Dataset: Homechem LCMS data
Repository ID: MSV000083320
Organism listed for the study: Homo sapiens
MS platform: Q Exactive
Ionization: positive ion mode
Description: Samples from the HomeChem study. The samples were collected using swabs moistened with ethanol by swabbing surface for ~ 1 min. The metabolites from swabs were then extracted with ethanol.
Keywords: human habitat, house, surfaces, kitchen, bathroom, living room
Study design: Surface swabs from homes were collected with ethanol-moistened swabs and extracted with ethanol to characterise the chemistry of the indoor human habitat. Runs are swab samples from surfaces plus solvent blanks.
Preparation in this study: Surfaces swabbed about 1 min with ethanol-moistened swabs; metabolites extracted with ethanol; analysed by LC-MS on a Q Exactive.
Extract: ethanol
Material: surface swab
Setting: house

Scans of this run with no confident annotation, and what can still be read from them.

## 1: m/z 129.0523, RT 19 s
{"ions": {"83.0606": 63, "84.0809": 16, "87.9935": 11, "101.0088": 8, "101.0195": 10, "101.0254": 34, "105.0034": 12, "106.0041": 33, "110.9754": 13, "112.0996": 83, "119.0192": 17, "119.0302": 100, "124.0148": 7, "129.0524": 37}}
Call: Small ions: 83.0606 C4H7N2+.

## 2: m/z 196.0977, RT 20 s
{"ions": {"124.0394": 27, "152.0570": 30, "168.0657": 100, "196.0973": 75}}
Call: C10H14NO3+; most likely C10H14NO3 as [M]+. No structure assigned. Estimated probability 0.83.
Structure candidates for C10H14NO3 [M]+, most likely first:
- CCOC(=O)c1ccc[n+](CCO)c1 (in silico): 0.17
- CCOC(=O)c1cc[n+](CCO)cc1 (in silico): 0.04
- something else: 0.79
Peak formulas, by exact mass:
- 124.0394 = C6H6NO2+
- 168.0657 = C8H10NO3+
- 196.0973 = precursor

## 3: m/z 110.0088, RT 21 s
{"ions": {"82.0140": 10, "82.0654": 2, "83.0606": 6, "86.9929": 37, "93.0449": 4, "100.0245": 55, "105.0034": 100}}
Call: Reads as magnesium adduct ion (MgC3H4NO2+). Estimated probability 0.96.

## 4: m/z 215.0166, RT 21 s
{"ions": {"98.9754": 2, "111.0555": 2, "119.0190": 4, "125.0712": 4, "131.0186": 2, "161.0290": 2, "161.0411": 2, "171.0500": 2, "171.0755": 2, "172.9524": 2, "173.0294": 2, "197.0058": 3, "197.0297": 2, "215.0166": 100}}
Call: Tentative composition C6H8NaO7+. This scan alone may not settle the call.

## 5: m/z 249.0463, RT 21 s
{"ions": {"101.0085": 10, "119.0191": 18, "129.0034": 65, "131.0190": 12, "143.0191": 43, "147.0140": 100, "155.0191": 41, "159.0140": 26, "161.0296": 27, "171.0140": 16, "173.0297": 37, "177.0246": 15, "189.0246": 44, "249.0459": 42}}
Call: Mass differences fit C2H4O2 to 189.0246.

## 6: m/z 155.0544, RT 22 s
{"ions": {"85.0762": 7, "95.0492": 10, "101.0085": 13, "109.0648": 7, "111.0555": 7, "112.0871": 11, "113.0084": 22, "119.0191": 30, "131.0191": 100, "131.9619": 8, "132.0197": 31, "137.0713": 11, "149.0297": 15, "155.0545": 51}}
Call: Tentative composition C3H8N4NaO2+.

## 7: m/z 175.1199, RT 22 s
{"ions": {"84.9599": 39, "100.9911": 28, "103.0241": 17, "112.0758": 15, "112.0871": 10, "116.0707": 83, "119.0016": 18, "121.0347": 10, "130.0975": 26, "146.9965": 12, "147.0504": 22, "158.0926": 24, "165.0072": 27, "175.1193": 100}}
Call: Tentatively Arginine, NC(N)=NCCCC(N)C(=O)O or a related isomer (C6H14N4O2, [M+H]+).

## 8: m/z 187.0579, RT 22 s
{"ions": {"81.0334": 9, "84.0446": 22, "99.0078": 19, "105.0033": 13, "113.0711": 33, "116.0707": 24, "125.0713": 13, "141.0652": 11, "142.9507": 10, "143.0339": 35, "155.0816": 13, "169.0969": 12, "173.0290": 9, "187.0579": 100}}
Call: Tentative composition C6H12NaO5+. Another ion of the same compound would help confirm this.

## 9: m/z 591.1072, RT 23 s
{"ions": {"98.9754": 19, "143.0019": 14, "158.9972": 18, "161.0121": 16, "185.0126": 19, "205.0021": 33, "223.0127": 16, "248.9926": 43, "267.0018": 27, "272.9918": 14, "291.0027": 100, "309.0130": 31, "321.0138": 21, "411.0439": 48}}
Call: Mass differences fit C6H12O6 to 411.0439, C12H20O10 to 267.0018.

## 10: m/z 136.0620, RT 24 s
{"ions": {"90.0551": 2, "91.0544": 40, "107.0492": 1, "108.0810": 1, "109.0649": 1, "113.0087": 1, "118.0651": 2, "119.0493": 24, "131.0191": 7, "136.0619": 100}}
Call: The ion is C5H6N5+.

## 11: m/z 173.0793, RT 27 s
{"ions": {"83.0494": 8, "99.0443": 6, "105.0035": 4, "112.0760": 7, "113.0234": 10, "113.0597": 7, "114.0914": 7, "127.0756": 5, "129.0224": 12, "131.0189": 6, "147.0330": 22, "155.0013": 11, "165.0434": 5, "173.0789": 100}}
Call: Small ions: 127.0756 C7H11O2+, 113.0597 C6H9O2+, 113.0234 C5H5O3+, 99.0443 C5H7O2+, 83.0494 C5H7O+.

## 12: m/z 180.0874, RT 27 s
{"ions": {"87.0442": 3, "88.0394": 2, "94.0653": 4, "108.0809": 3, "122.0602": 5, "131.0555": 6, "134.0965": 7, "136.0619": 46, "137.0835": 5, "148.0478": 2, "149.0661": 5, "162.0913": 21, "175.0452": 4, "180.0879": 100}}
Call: Tentative composition C7H10N5O+. Estimated probability 0.61.
Structure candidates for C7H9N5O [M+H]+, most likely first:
- 2-(6-aminopurin-9-yl)ethanol, Nc1ncnc2c1ncn2CCO: 0.29
- 2-(6-imino-7H-purin-1-yl)ethanol, N=c1c2[nH]cnc2ncn1CCO: 0.11
- something else: 0.60
Peak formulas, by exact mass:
- 136.0619 = C5H6N5+
- 180.0879 = precursor

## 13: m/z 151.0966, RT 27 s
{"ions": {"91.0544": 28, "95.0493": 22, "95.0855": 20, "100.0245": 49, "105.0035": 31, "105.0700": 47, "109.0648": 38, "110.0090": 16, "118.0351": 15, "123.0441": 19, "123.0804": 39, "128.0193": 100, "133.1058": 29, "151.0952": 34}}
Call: Tentative composition C6H15O4+. Much of the strong signal is not assigned to this ion.

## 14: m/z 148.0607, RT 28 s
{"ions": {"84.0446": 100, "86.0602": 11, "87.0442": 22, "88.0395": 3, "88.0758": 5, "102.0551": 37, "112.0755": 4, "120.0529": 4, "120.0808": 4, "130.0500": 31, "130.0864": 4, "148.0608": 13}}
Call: Likely glutamic acid, NC(CCC(=O)O)C(=O)O (C5H9NO4, [M+H]+). Likely class: Carboxylic acids and derivatives. Estimated probability 0.90.
Structure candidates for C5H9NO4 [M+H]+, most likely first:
- glutamic acid, NC(CCC(=O)O)C(=O)O: 0.90
- something else: 0.10
Peak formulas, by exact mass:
- 84.0446 = C4H6NO+
- 86.0602 = C4H8NO+
- 87.0442 = C4H7O2+
- 102.0551 = C4H8NO2+
- 130.0500 = C5H8NO3+
- 148.0608 = precursor

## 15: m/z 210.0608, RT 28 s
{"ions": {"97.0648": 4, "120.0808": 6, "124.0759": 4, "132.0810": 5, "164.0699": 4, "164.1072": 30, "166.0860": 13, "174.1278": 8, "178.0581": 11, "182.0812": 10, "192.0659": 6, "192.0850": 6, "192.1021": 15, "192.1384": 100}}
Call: Tentative composition C6H12NO7+. Another ion of the same compound would help confirm this. Much of the strong signal is not assigned to this ion.

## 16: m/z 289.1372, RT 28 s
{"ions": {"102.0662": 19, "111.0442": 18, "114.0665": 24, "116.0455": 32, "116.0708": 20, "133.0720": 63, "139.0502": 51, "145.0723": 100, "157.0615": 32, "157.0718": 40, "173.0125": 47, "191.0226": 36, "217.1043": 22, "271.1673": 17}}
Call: The ion at 145.0723 would be the monomer if this is a proton-bound dimer. Small ions: 116.0708 C5H10NO2+, 114.0665 C4H8N3O+, 102.0662 C3H8N3O+.

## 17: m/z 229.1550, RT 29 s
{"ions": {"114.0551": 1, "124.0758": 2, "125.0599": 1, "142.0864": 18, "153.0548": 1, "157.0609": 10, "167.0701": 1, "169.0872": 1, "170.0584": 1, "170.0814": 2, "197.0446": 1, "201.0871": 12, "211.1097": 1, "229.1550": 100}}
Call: Tentative composition C11H21N2O3+. Estimated probability 0.50.
Peak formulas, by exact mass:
- 114.0551 = C5H8NO2+
- 124.0758 = C7H10NO+
- 125.0599 = C7H9O2+
- 142.0864 = C7H12NO2+
- 157.0609 = C6H9N2O3+
- 170.0814 = C8H12NO3+
- 229.1550 = precursor

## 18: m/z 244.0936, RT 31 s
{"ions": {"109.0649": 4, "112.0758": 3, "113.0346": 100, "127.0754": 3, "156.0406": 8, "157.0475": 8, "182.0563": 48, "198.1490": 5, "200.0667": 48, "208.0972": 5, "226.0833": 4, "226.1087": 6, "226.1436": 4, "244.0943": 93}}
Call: Tentative composition C9H14N3O5+. This scan alone may not settle the call. Estimated probability 0.74.
Peak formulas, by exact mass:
- 113.0346 = C4H5N2O2+
- 156.0406 = C5H6N3O3+
- 182.0563 = C7H8N3O3+
- 200.0667 = C7H10N3O4+
- 244.0943 = precursor

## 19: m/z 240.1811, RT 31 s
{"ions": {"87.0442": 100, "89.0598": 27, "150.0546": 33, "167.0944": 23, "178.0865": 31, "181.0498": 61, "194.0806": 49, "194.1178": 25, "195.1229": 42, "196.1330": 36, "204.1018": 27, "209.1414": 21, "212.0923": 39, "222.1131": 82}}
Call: The ion is C10H26NO5+. This scan alone may not settle the call.

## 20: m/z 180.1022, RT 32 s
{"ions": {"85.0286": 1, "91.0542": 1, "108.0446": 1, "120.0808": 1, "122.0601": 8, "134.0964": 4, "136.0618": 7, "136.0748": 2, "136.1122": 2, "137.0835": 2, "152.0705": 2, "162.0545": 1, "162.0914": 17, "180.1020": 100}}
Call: C10H14NO2+; most likely C10H13NO2 as [M+H]+. No structure assigned. Estimated probability 0.76.
Structure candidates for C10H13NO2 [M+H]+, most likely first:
- Maltoxazine, O=C1CCC2=C1N1CCCC1OC2: 0.06
- CC(O)=C1CC(=O)C2=C1CCCN2: 0.04
- something else: 0.90
Peak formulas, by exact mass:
- 85.0286 = C4H5O2+
- 91.0542 = C7H7+
- 108.0446 = C6H6NO+
- 120.0808 = C8H10N+
- 122.0601 = C7H8NO+
- 134.0964 = C9H12N+
- 136.1122 = C9H14N+
- 137.0835 = C8H11NO+•
- 152.0705 = C8H10NO2+
- 162.0914 = C10H12NO+
- 180.1020 = precursor

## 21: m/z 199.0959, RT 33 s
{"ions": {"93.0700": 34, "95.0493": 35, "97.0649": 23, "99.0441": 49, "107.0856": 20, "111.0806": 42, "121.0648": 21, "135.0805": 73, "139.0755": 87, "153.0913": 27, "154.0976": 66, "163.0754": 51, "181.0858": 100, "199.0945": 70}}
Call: Mass differences fit H2O to 181.0858, 2 H2O to 163.0754, C2H4O2 to 139.0755, CH2O2 + H2O to 135.0805. Small ions: 154.0976 C7H12N3O+, 153.0913 C9H13O2+, 135.0805 C9H11O+, 121.0648 C8H9O+, 111.0806 C7H11O+, 107.0856 C8H11+, 99.0441 C5H7O2+, 97.0649 C6H9O+, 95.0493 C6H7O+, 93.0700 C7H9+.

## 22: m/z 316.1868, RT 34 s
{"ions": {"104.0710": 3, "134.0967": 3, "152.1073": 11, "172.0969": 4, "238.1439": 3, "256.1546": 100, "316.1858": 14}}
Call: Tentative composition C14H26N3O5+. Estimated probability 0.51.
Peak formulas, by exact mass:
- 152.1073 = C9H14NO+
- 172.0969 = C8H14NO3+
- 256.1546 = C13H22NO4+
- 316.1858 = precursor

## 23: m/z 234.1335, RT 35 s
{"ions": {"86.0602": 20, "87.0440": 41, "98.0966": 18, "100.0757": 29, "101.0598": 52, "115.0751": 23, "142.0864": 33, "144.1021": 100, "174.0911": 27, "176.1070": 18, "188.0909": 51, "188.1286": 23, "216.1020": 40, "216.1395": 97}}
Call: C10H20NO5+; most likely C10H19NO5 as [M+H]+. No structure assigned. This scan alone may not settle the call. Estimated probability 0.78.
Structure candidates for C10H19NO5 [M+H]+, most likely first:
- Hopantenic acid, CC(C)(CO)C(O)C(=O)NCCCC(=O)O: 0.09
- CC(O)C(NC(=O)CCCCCO)C(=O)O (in silico): 0.05
- something else: 0.86
Peak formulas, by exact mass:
- 86.0602 = C4H8NO+
- 87.0440 = C4H7O2+
- 98.0966 = C6H12N+
- 100.0757 = C5H10NO+
- 101.0598 = C5H9O2+
- 115.0751 = C6H11O2+
- 142.0864 = C7H12NO2+
- 144.1021 = C7H14NO2+
- 188.1286 = C9H18NO3+

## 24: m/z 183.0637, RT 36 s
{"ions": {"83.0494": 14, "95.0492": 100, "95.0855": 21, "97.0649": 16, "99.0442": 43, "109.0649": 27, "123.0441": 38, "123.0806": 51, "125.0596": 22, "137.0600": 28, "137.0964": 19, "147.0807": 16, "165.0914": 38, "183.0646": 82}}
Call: Small ions: 137.0600 C8H9O2+, 125.0596 C7H9O2+, 123.0806 C8H11O+, 123.0441 C7H7O2+, 109.0649 C7H9O+, 99.0442 C5H7O2+, 97.0649 C6H9O+, 95.0855 C7H11+, 95.0492 C6H7O+, 83.0494 C5H7O+.

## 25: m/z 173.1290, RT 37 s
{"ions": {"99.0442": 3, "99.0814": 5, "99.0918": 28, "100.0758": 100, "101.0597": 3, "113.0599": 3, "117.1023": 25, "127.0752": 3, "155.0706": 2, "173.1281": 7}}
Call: [M+H]+ of C8H16N2O2; best candidate, uncertain: N-[2-(propanoylamino)ethyl]propanamide, CCC(=O)NCCNC(=O)CC. Estimated probability 0.52.
Structure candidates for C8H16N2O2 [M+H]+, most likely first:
- N-[2-(propanoylamino)ethyl]propanamide, CCC(=O)NCCNC(=O)CC: 0.52
- something else: 0.48
Peak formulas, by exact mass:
- 99.0814 = C6H11O+
- 99.0918 = C5H11N2+
- 100.0758 = C5H10NO+
- 117.1023 = C5H13N2O+
- 173.1281 = precursor

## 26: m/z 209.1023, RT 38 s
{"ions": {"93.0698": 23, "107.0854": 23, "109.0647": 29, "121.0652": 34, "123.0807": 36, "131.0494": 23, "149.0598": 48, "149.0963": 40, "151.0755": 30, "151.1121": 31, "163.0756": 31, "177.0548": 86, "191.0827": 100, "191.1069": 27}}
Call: The ion is C8H17O6+. This scan alone may not settle the call. Much of the strong signal is not assigned to this ion.

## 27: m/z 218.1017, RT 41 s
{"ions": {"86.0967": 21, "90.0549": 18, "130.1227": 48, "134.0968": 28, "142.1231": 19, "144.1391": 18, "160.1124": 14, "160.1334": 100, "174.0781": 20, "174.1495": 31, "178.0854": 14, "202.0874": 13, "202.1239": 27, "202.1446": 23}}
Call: Tentative composition C9H16NO5+. This scan alone may not settle the call. Much of the strong signal is not assigned to this ion.

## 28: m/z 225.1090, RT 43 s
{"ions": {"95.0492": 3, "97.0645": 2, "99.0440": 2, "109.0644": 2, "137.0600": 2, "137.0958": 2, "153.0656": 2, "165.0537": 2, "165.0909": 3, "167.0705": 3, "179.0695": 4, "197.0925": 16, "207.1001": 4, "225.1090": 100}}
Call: Tentative composition C10H18NaO4+. This scan alone may not settle the call.

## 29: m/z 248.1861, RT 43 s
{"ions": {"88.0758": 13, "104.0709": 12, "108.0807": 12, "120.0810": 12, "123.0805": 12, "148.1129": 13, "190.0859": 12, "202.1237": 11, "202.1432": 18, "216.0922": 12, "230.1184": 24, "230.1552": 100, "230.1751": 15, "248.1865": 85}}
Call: The ion is C12H26NO4+. This scan alone may not settle the call.
